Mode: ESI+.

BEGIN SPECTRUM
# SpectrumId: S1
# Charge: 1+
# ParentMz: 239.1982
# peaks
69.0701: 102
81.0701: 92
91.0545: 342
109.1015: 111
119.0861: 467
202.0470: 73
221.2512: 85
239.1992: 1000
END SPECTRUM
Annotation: Tentative formulas, best first: C13H28NaO2+ (80% of fragment height). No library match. Retention 10.1 min. Collision energy 35.

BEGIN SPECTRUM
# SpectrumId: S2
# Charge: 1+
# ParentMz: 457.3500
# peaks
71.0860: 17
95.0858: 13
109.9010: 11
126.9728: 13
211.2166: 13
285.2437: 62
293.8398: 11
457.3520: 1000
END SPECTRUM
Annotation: Tentatively CCCCCCCCCCCCCCOCCOCCOCCOCCOCCO or a related isomer (C24H50O6, [M+Na]+). Likely class: Organooxygen compounds. Another ion of the same compound would help confirm this. Retention 10.1 min. Collision energy 35.
Peak assignments: 457.3520 = precursor | 285.2437 = C17H33O3+ | 95.0858 = C7H11+ | 71.0860 = C5H11+

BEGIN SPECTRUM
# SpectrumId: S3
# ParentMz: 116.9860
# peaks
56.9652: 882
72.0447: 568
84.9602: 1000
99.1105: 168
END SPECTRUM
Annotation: Likely inorganic or metal-containing ion. A better scan would help confirm this. Retention 10.1 min. Collision energy 35.

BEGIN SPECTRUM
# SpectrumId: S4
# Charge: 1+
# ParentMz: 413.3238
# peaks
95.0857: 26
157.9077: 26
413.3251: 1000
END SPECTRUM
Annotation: The ion is C22H46NaO5+. Another ion of the same compound would help confirm this. Retention 10.1 min. Collision energy 35.

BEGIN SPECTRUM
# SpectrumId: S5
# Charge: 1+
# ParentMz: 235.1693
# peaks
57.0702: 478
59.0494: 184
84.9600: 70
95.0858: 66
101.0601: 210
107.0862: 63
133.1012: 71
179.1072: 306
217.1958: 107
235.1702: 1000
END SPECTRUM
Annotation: [M+H]+ of C15H22O2, probably 3,5-Ditert-butyl-4-hydroxybenzaldehyde, CC(C)(C)c1cc(C=O)cc(C(C)(C)C)c1O. Retention 10.1 min. Collision energy 35.
Possible structures for C15H22O2 [M+H]+ (probability): 3,5-Ditert-butyl-4-hydroxybenzaldehyde, CC(C)(C)c1cc(C=O)cc(C(C)(C)C)c1O (0.70) | 3,5-Di-tert-butylsalicylaldehyde, CC(C)(C)c1cc(C=O)c(O)c(C(C)(C)C)c1 (0.07) | something else (0.23)
Peak assignments: 235.1702 = precursor | 179.1072 = C11H15O2+ | 133.1012 = C10H13+ | 107.0862 = C8H11+ | 101.0601 = C5H9O2+ | 95.0858 = C7H11+ | 59.0494 = C3H7O+ | 57.0702 = C4H9+

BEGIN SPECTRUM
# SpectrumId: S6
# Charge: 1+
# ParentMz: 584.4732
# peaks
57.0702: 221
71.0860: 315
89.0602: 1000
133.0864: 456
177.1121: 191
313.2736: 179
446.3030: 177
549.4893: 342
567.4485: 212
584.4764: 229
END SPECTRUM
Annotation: Ion C30H66NO9+, likely [M+NH4]+ of C30H62O9; structure open. Retention 10.1 min. Collision energy 35.
Possible structures for C30H62O9 [M+NH4]+ (probability): CCCCCCCCCCCCCCOCCOCCOCCOCCOCCOCCOCCOCCO (0.39) | CCCCCCCOCCOCCOCCOCCOCCOCCOCCOCCOCCCCCCC (0.04) | something else (0.57)
Peak assignments: 584.4764 = precursor | 567.4485 = C30H63O9+ | 177.1121 = C8H17O4+ | 133.0864 = C6H13O3+ | 89.0602 = C4H9O2+ | 71.0860 = C5H11+ | 57.0702 = C4H9+

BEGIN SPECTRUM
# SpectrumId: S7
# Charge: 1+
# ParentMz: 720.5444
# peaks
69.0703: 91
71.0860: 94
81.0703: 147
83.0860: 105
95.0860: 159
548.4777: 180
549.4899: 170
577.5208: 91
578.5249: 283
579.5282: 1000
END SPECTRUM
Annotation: Precursor loses C2H8NO4P to 579.5282. Low-mass fragments fit 95.0860 C7H11+, 83.0860 C6H11+, 81.0703 C6H9+, 71.0860 C5H11+, 69.0703 C5H9+. No formula scored well. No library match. Retention 10.2 min. Collision energy 35.

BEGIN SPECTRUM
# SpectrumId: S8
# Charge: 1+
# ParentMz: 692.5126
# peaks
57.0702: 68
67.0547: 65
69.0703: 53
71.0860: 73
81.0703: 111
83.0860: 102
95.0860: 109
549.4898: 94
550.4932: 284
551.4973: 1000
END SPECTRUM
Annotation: Precursor loses C2H8NO4P to 551.4973. Low-mass fragments fit 95.0860 C7H11+, 83.0860 C6H11+, 81.0703 C6H9+, 71.0860 C5H11+, 69.0703 C5H9+, 67.0547 C5H7+, 57.0702 C4H9+. No formula scored well. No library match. Retention 10.2 min. Collision energy 35.

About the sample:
Organism or sample type: Vibrio cholerae
Instrument: Thermo Fusion Orbitrap
Sample: method: rp pos; strain: N16961 background; material: bacterial cells; sample source: Bacterial origin; factor: mutanat
Data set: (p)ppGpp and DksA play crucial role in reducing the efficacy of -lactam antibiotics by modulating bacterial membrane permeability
